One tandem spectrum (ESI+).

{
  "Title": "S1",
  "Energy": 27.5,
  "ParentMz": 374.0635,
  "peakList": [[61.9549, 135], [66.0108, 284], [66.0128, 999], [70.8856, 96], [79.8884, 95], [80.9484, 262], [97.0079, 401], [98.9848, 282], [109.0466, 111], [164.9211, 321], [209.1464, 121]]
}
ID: Reads as inorganic or metal-containing ion. This scan alone may not settle the call. Estimated probability 0.78. Observed at 1.4 min.

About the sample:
Organism: Homo sapiens
Instrument: Thermo Q Exactive Orbitrap
Study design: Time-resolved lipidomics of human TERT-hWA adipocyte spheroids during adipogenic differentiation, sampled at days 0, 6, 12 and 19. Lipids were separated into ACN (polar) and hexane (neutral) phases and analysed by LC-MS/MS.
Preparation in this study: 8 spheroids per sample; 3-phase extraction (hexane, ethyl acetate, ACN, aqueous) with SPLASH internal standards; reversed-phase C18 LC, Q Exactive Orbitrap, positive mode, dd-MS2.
Material: Adipocyte spheroids
Extract: hexane phase
Treatment: adipogenic differentiation cocktail
Method: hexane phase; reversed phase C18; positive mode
Time: day 0
Strain: TERT-hWA
Dataset: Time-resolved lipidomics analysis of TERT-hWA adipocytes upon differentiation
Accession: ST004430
